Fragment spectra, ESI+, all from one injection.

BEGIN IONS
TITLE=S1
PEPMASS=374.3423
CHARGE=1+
374.342 999 C25H44NO+ (precursor)
303.321 129
164.107 690 C10H14NO+
146.097 101 C10H12N+
129.988 141
122.060 117 C7H8NO+
82.946 117
80.948 240
71.086 175 C5H11+
57.071 285 C4H9+
END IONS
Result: Ion C25H44NO+, likely [M+H]+ of C25H43NO; structure open. RT 6.0 min.

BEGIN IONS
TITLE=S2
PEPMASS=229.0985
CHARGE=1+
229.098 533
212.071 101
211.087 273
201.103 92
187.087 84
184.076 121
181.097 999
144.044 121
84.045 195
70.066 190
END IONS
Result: Fragments with one fitting formula: 144.044 C9H6NO+, 84.045 C4H6NO+. RT 2.0 min.

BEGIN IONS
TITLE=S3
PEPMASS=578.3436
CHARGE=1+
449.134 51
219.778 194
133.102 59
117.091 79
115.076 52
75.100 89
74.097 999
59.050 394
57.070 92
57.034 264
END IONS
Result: Fragments with one fitting formula: 133.102 C10H13+, 117.091 C6H13O2+, 57.070 C4H9+. RT 5.6 min.

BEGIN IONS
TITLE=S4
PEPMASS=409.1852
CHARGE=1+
409.182 297 C20H26N4NaO4+ (precursor)
365.195 123 C19H26N4NaO2+
336.167 431
251.082 82 C15H11N2O2+
221.871 128
221.848 99
153.100 999 C6H14N2NaO+
96.006 68 C2H3NNaO2+
74.097 124 C4H12N+
65.931 66
END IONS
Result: Best ion formula, uncertain: C20H26N4NaO4+. This ion alone may not settle the call. RT 2.6 min.

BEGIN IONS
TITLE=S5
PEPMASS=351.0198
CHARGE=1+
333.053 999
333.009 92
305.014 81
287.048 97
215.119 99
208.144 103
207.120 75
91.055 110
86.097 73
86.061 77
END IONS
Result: Fragments with one fitting formula: 91.055 C7H7+, 86.097 C5H12N+, 86.061 C4H8NO+. RT 1.8 min.

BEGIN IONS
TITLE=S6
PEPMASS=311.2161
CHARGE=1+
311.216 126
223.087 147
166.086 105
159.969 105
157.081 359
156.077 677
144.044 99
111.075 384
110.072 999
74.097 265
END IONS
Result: [M+H]+ of C16H27N3O3; a weak lead is C10:0 N-Acyl Histidine, CCCCCCCCCC(=O)NC(Cc1cnc[nH]1)C(=O)O or something close to it. What was isolated is the M+1 isotope of that ion. RT 3.1 min.

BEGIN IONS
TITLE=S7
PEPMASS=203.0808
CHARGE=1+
203.083 650 C11H11N2O2+ (precursor)
175.087 406 C10H11N2O+
158.060 450 C10H8NO+
157.076 826 C10H9N2+
130.065 375 C9H8N+
118.065 999 C8H8N+
110.060 910 C6H8NO+
102.092 312
91.055 245 C7H7+
86.024 182 C3H4NO2+
END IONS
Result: Ion C11H11N2O2+, likely [M+H]+ of C11H10N2O2; structure open. RT 1.8 min.
Candidates for C11H10N2O2 [M+H]+, with the chance of each: N-[2-(1H-indol-3-yl)-2-oxoethyl]formamide, O=CNCC(=O)c1c[nH]c2ccccc12: 0.44; 2-amino-3-(1H-indol-3-yl)-3-oxopropanal, NC(C=O)C(=O)c1c[nH]c2ccccc12: 0.03; not listed: 0.53

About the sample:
Sample origin: Bacillus subtilis
Treatment: sulfamethoxazole
Title: ChemProp2-Xenobiotic Metabolism
MassIVE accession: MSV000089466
